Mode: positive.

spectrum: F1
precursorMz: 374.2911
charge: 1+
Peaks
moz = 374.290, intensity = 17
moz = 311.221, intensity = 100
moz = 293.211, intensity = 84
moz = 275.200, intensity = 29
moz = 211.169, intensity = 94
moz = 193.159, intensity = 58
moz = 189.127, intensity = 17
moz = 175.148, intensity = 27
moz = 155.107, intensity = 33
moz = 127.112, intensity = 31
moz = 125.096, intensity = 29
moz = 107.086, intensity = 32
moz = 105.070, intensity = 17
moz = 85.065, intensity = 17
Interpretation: Best ion formula, uncertain: C20H40NO5+. This spectrum alone may not be enough to confirm it. Estimated probability 0.55. It comes off at 3.3 min.
Peaks: 374.290 precursor | 311.221 C18H31O4+ | 293.211 C18H29O3+ | 275.200 C18H27O2+ | 211.169 C13H23O2+ | 193.159 C13H21O+ | 189.127 C13H17O+ | 175.148 C13H19+ | 155.107 C9H15O2+ | 127.112 C8H15O+ | 107.086 C8H11+ | 105.070 C8H9+ | 85.065 C5H9O+

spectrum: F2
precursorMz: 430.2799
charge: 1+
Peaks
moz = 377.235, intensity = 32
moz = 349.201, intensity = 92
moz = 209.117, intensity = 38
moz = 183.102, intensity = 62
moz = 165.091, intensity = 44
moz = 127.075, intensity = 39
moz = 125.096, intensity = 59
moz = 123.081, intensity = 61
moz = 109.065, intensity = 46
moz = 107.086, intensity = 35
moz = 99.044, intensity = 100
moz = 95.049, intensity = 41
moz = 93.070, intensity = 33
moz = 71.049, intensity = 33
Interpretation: C22H40NO7+; most likely C22H36O7 as [M+NH4]+. No structure assigned. A better scan would help confirm this. Estimated probability 0.76. It comes off at 3.3 min.
Peaks: 349.201 C20H29O5+ | 209.117 C12H17O3+ | 183.102 C10H15O3+ | 165.091 C10H13O2+ | 127.075 C7H11O2+ | 109.065 C7H9O+ | 107.086 C8H11+ | 99.044 C5H7O2+ | 95.049 C6H7O+ | 93.070 C7H9+ | 71.049 C4H7O+

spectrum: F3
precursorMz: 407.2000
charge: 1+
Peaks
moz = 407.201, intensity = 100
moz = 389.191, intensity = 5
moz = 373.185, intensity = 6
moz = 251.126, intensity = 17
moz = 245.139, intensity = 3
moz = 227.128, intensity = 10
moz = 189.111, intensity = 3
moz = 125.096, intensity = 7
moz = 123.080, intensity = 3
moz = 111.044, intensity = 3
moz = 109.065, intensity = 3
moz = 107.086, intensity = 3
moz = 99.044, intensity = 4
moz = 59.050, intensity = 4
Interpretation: Precursor loses H2O to 389.191. Fragments with one fitting formula: 111.044 C6H7O2+, 107.086 C8H11+, 59.050 C3H7O+. Tentative formulas, best first: C17H31N2O9+ (score 0.18, explains 90%). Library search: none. It comes off at 3.4 min.

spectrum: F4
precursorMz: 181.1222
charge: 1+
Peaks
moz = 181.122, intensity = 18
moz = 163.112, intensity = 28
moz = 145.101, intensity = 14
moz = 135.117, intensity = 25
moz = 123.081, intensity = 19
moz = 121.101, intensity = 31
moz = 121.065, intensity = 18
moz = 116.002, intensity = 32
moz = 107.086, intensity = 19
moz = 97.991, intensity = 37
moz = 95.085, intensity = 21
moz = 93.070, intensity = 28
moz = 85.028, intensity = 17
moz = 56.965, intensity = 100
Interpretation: Ion formula C11H17O2+; adduct and structure open. Estimated probability 1.00. It comes off at 3.4 min.
Peaks: 181.122 precursor | 163.112 C11H15O+ | 145.101 C11H13+ | 135.117 C10H15+ | 121.065 C8H9O+ | 107.086 C8H11+ | 95.085 C7H11+ | 93.070 C7H9+ | 85.028 C4H5O2+

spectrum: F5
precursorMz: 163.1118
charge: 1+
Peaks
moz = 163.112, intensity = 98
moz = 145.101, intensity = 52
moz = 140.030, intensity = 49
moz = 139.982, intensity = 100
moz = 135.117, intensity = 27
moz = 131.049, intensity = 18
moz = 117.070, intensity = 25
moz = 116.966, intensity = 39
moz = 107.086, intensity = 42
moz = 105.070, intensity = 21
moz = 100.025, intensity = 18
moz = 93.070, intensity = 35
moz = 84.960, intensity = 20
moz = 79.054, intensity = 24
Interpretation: Ion formula C11H15O+; adduct and structure open. Estimated probability 1.00. It comes off at 3.4 min.
Peaks: 163.112 precursor | 145.101 C11H13+ | 135.117 C10H15+ | 117.070 C9H9+ | 107.086 C8H11+ | 105.070 C8H9+ | 93.070 C7H9+ | 79.054 C6H7+

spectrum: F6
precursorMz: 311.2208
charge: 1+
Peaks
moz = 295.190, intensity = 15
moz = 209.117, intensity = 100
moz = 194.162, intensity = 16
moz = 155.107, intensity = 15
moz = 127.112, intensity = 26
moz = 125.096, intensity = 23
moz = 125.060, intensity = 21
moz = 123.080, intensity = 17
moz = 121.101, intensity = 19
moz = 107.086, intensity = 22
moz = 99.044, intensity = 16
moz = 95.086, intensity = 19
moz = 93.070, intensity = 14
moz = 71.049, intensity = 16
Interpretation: Best ion formula, uncertain: C18H31O4+. A better scan would help confirm this. Estimated probability 0.88. It comes off at 3.4 min.
Peaks: 295.190 C17H27O4+ | 209.117 C12H17O3+ | 155.107 C9H15O2+ | 127.112 C8H15O+ | 125.060 C7H9O2+ | 107.086 C8H11+ | 99.044 C5H7O2+ | 95.086 C7H11+ | 93.070 C7H9+ | 71.049 C4H7O+

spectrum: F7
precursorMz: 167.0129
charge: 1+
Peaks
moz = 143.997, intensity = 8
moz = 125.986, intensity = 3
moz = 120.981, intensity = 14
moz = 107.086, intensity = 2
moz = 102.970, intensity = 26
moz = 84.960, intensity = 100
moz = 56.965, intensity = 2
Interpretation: Likely inorganic or metal-containing ion. Estimated probability 0.80. It comes off at 3.4 min.

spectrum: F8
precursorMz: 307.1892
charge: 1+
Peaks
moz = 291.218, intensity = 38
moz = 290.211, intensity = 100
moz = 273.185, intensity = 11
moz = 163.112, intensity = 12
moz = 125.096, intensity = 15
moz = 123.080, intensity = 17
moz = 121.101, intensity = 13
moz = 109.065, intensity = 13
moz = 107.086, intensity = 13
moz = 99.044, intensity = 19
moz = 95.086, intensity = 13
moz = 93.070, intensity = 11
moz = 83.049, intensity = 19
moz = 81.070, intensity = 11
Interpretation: Best ion formula, uncertain: C18H27O4+. A better scan would help confirm this. Estimated probability 0.61. It comes off at 3.4 min.
Peaks: 163.112 C11H15O+ | 109.065 C7H9O+ | 107.086 C8H11+ | 99.044 C5H7O2+ | 95.086 C7H11+ | 93.070 C7H9+ | 83.049 C5H7O+ | 81.070 C6H9+

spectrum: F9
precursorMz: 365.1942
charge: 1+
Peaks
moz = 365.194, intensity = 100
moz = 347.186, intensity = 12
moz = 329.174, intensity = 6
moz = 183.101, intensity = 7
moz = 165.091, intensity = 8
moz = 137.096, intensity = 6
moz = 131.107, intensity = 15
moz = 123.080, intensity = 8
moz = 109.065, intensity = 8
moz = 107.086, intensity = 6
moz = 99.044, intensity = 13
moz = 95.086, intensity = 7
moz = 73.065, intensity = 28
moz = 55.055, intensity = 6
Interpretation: Best ion formula, uncertain: C20H29O6+. A better scan would help confirm this. Estimated probability 0.87. It comes off at 3.4 min.
Possible structures for C20H28O6 [M+H]+ (probability): Amarolide, CC1CC(O)C(=O)C2(C)C1CC1OC(=O)CC3C(C)C(=O)C(O)C2C13C (0.07) | CC12CCCC3(C)C1C(CC1(CO1)C31CCC3(COC(O)C3)O1)OC2=O (0.03) | something else (0.90)
Peaks: 365.194 precursor | 347.186 C20H27O5+ | 329.174 C20H25O4+ | 183.101 C10H15O3+ | 165.091 C10H13O2+ | 137.096 C9H13O+ | 131.107 C7H15O2+ | 109.065 C7H9O+ | 107.086 C8H11+ | 99.044 C5H7O2+ | 95.086 C7H11+ | 73.065 C4H9O+ | 55.055 C4H7+

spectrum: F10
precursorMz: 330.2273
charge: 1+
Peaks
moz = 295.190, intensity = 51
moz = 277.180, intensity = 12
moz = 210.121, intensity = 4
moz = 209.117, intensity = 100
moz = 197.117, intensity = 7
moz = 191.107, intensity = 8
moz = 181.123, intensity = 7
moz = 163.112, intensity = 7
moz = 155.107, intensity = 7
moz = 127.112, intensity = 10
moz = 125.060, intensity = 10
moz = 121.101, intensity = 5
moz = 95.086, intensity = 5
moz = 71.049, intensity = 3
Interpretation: C17H32NO5+; most likely C17H28O5 as [M+NH4]+. No structure assigned. Some main peaks are unassigned, so the spectrum may be mixed. It comes off at 3.4 min.

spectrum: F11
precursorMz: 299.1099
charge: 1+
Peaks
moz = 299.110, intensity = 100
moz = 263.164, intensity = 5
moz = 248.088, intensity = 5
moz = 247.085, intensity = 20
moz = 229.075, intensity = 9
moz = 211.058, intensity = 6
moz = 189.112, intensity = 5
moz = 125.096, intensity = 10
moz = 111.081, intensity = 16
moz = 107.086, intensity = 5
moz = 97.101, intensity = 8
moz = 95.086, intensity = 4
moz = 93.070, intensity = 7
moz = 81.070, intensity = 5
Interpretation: Best ion formula, uncertain: C12H20NaO7+. Estimated probability 0.90. It comes off at 3.4 min.
Peaks: 299.110 precursor | 211.058 C8H12NaO5+ | 189.112 C9H17O4+ | 111.081 C7H11O+ | 107.086 C8H11+ | 97.101 C7H13+ | 95.086 C7H11+ | 93.070 C7H9+ | 81.070 C6H9+

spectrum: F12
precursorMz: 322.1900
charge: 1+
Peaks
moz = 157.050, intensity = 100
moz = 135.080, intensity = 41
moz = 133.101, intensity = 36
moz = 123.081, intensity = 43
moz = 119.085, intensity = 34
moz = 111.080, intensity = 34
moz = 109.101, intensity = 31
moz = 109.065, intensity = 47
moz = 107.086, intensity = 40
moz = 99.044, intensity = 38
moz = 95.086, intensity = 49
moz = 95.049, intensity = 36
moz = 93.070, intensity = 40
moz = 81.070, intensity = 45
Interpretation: Fragments with one fitting formula: 119.085 C9H11+, 109.101 C8H13+, 107.086 C8H11+, 99.044 C5H7O2+, 95.086 C7H11+, 95.049 C6H7O+, 93.070 C7H9+, 81.070 C6H9+. No confident formula. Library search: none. It comes off at 3.4 min.

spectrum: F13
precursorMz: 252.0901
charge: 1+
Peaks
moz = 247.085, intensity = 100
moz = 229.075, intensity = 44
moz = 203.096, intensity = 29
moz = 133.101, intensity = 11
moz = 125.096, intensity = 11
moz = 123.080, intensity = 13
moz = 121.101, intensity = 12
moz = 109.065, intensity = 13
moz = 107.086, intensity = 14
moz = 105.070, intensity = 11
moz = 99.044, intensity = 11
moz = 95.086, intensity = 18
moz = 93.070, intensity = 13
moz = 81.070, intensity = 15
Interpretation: Fragments with one fitting formula: 107.086 C8H11+, 105.070 C8H9+, 95.086 C7H11+, 93.070 C7H9+, 81.070 C6H9+. No confident formula. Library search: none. It comes off at 3.4 min.

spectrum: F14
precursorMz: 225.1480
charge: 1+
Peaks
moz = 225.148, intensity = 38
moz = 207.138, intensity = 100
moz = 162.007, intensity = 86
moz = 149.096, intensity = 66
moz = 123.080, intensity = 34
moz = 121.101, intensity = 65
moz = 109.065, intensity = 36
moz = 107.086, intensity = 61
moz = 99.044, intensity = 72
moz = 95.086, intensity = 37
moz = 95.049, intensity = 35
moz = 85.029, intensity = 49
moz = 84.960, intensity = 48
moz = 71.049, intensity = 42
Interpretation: C13H21O3+; most likely C13H20O3 as [M+H]+. No structure assigned. Estimated probability 0.81. It comes off at 3.5 min.
Peaks: 225.148 precursor | 207.138 C13H19O2+ | 149.096 C10H13O+ | 109.065 C7H9O+ | 107.086 C8H11+ | 99.044 C5H7O2+ | 95.086 C7H11+ | 95.049 C6H7O+ | 85.029 C4H5O2+ | 71.049 C4H7O+

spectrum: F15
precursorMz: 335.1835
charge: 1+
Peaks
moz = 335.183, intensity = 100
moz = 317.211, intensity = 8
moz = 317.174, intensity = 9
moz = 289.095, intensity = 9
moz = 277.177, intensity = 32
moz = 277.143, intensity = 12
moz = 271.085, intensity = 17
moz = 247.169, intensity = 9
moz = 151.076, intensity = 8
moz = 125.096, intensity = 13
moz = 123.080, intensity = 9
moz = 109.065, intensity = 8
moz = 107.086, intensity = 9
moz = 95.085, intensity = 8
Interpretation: Best ion formula, uncertain: C17H28NaO5+. Another ion of the same compound would help confirm this. Estimated probability 0.81. It comes off at 3.5 min.
Peaks: 335.183 precursor | 317.174 C17H26NaO4+ | 277.177 C15H26NaO3+ | 247.169 C16H23O2+ | 151.076 C9H11O2+ | 109.065 C7H9O+ | 107.086 C8H11+ | 95.085 C7H11+

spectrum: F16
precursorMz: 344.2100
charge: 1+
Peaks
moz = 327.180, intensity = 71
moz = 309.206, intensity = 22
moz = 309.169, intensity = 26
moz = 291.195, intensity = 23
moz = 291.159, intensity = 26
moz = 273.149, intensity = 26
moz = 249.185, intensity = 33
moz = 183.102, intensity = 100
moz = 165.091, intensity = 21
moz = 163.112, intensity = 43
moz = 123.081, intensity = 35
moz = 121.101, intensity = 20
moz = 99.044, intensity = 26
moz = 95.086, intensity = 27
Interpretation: Fragments with one fitting formula: 95.086 C7H11+. No confident formula. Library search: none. It comes off at 3.5 min.

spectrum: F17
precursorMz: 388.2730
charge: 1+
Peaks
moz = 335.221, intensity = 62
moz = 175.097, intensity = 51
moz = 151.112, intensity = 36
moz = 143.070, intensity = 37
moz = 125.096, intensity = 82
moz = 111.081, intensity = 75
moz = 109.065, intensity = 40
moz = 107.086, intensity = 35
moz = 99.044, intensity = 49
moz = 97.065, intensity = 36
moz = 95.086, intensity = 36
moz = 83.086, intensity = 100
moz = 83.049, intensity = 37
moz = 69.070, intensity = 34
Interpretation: Fragments with one fitting formula: 107.086 C8H11+, 95.086 C7H11+, 83.086 C6H11+, 69.070 C5H9+. No confident formula. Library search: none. It comes off at 3.5 min.

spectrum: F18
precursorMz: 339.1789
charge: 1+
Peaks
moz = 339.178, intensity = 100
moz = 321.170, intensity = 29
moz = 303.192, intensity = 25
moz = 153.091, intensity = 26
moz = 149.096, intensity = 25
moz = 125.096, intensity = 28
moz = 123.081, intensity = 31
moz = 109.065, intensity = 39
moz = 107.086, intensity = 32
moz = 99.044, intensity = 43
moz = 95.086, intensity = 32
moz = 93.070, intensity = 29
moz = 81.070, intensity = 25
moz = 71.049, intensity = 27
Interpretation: Best ion formula, uncertain: C18H27O6+. Estimated probability 0.81. It comes off at 3.5 min.
Peaks: 339.178 precursor | 321.170 C18H25O5+ | 153.091 C9H13O2+ | 149.096 C10H13O+ | 109.065 C7H9O+ | 107.086 C8H11+ | 99.044 C5H7O2+ | 95.086 C7H11+ | 93.070 C7H9+ | 81.070 C6H9+ | 71.049 C4H7O+

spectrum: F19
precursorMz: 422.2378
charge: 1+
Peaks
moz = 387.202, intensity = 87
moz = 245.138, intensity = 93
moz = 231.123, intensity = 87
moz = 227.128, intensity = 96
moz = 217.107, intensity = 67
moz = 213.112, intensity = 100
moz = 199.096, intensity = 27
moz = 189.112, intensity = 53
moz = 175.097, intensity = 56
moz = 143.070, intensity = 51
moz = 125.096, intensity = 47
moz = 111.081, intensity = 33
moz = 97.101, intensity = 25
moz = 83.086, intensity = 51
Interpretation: Best ion formula, uncertain: C19H36NO9+. It comes off at 3.5 min.
Peaks: 387.202 C19H31O8+ | 245.138 C12H21O5+ | 231.123 C11H19O5+ | 227.128 C12H19O4+ | 217.107 C10H17O5+ | 213.112 C11H17O4+ | 199.096 C10H15O4+ | 189.112 C9H17O4+ | 175.097 C8H15O4+ | 143.070 C7H11O3+ | 111.081 C7H11O+ | 97.101 C7H13+ | 83.086 C6H11+

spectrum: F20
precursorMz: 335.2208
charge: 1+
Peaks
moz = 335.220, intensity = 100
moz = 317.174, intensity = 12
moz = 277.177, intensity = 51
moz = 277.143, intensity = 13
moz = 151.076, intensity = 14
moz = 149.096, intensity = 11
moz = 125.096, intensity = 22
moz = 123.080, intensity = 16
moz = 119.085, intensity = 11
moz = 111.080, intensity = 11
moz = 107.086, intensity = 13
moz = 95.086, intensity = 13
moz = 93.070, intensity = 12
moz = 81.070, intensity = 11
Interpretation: Ion formula C20H31O4+; adduct and structure open. A better scan would help confirm this. Estimated probability 0.98. It comes off at 3.5 min.
Peaks: 335.220 precursor | 277.143 C16H21O4+ | 151.076 C9H11O2+ | 149.096 C10H13O+ | 119.085 C9H11+ | 111.080 C7H11O+ | 107.086 C8H11+ | 95.086 C7H11+ | 93.070 C7H9+ | 81.070 C6H9+

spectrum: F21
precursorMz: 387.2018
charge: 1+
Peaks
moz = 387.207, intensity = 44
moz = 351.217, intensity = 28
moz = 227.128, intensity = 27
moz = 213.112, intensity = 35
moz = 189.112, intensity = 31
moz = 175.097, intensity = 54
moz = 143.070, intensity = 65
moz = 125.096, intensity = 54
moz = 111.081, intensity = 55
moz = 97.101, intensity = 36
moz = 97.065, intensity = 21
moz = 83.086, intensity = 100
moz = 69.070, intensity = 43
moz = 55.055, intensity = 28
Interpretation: C19H31O8+; most likely C19H30O8 as [M+H]+. No structure assigned. Estimated probability 0.77. It comes off at 3.5 min.
Peaks: 227.128 C12H19O4+ | 213.112 C11H17O4+ | 189.112 C9H17O4+ | 175.097 C8H15O4+ | 143.070 C7H11O3+ | 111.081 C7H11O+ | 97.101 C7H13+ | 97.065 C6H9O+ | 83.086 C6H11+ | 69.070 C5H9+ | 55.055 C4H7+

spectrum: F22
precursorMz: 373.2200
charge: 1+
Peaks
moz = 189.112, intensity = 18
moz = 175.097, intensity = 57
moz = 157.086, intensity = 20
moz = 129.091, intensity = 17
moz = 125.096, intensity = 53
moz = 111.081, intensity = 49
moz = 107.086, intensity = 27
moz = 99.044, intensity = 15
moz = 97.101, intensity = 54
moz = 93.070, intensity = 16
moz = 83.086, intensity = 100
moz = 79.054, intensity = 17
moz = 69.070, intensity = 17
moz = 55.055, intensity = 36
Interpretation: Best ion formula, uncertain: C19H33O7+. Estimated probability 0.88. It comes off at 3.5 min.
Peaks: 189.112 C9H17O4+ | 175.097 C8H15O4+ | 157.086 C8H13O3+ | 129.091 C7H13O2+ | 111.081 C7H11O+ | 107.086 C8H11+ | 99.044 C5H7O2+ | 97.101 C7H13+ | 93.070 C7H9+ | 83.086 C6H11+ | 79.054 C6H7+ | 69.070 C5H9+ | 55.055 C4H7+

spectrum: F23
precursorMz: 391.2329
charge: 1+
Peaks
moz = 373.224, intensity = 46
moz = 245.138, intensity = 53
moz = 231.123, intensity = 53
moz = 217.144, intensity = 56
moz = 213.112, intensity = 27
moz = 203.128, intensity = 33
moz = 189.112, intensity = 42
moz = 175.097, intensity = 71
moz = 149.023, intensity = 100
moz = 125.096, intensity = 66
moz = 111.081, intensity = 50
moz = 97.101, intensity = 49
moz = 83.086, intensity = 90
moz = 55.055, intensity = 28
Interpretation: Best ion formula, uncertain: C19H35O8+. It comes off at 3.5 min.
Peaks: 373.224 C19H33O7+ | 245.138 C12H21O5+ | 231.123 C11H19O5+ | 217.144 C11H21O4+ | 213.112 C11H17O4+ | 203.128 C10H19O4+ | 189.112 C9H17O4+ | 175.097 C8H15O4+ | 149.023 C8H5O3+ | 111.081 C7H11O+ | 97.101 C7H13+ | 83.086 C6H11+ | 55.055 C4H7+

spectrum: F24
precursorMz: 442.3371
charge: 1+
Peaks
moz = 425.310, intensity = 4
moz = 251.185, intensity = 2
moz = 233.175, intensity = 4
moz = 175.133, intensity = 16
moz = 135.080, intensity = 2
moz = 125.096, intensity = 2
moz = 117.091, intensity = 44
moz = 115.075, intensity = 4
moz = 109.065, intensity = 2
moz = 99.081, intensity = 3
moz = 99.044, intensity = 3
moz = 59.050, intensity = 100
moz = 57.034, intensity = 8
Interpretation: [M+NH4]+ of C21H44O8, probably PPG (7), CC(O)COC(C)COC(C)COC(C)COC(C)COC(C)COC(C)CO. Class: Organooxygen compounds. Estimated probability 0.71. It comes off at 3.5 min.
Possible structures for C21H44O8 [M+NH4]+ (probability): PPG (7), CC(O)COC(C)COC(C)COC(C)COC(C)COC(C)COC(C)CO (0.71) | CC(O)COCC(C)OCC(C)OCC(C)OCC(C)OCC(C)OCC(C)O (0.05) | something else (0.24)
Peaks: 233.175 C12H25O4+ | 175.133 C9H19O3+ | 117.091 C6H13O2+ | 59.050 C3H7O+ | 57.034 C3H5O+

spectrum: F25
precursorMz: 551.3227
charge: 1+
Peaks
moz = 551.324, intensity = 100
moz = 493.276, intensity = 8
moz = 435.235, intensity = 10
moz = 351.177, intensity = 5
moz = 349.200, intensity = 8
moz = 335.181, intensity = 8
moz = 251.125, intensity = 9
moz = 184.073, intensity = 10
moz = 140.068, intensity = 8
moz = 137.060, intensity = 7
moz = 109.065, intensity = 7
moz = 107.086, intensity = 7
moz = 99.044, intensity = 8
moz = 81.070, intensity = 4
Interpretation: Fragments with one fitting formula: 107.086 C8H11+, 81.070 C6H9+. No confident formula. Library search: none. It comes off at 3.5 min.

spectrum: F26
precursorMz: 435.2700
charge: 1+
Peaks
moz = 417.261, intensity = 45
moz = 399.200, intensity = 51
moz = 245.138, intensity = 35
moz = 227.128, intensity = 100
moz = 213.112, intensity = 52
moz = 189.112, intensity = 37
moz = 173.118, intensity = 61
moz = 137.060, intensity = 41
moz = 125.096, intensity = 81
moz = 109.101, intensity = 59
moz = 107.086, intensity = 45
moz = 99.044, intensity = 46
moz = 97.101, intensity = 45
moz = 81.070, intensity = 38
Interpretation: Precursor loses H2O to 417.261. Fragments with one fitting formula: 173.118 C9H17O3+, 109.101 C8H13+, 107.086 C8H11+, 97.101 C7H13+, 81.070 C6H9+. Tentative formulas, best first: C20H39N2O8+ (score 0.49, explains 95%). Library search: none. It comes off at 3.5 min.

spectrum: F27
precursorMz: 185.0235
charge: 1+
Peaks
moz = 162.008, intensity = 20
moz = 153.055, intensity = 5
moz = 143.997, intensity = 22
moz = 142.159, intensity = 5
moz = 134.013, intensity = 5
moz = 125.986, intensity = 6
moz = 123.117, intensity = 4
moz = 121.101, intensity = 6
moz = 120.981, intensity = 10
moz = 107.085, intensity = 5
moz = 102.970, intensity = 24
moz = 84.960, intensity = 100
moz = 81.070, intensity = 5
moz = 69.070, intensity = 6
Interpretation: Reads as calcium adduct ion (CaC5H9N2O3+). A better scan would help confirm this. Estimated probability 0.91. It comes off at 3.6 min.

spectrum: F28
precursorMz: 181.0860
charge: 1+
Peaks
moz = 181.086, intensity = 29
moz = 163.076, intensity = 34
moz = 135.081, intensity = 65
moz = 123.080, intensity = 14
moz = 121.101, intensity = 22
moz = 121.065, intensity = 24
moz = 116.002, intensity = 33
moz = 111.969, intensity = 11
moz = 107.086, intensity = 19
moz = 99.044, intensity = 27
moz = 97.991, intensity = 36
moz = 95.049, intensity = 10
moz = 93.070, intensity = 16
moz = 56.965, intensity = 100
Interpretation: Best ion formula, uncertain: C10H13O3+. Estimated probability 0.67. It comes off at 3.6 min.
Peaks: 181.086 precursor | 163.076 C10H11O2+ | 121.065 C8H9O+ | 107.086 C8H11+ | 99.044 C5H7O2+ | 95.049 C6H7O+ | 93.070 C7H9+

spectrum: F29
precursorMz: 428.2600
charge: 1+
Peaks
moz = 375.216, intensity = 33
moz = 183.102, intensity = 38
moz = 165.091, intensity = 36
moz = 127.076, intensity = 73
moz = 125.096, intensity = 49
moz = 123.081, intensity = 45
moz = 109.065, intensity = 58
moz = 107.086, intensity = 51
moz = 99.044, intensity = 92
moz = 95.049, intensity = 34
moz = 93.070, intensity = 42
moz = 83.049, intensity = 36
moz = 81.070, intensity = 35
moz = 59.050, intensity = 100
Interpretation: Fragments with one fitting formula: 107.086 C8H11+, 93.070 C7H9+, 81.070 C6H9+, 59.050 C3H7O+. Tentative formulas, best first: C29H34NO2+ (score 0.09, explains 91%). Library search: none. It comes off at 3.6 min.

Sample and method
Source: Homo sapiens
Acquired on: Q Exactive
Clinical group: healthy
Material: nasal cavity
Extract: ethanol-water (9:1)
Method: C18 positive ESI, Q Exactive
Title: Amerindians UrbanizationGradient
MassIVE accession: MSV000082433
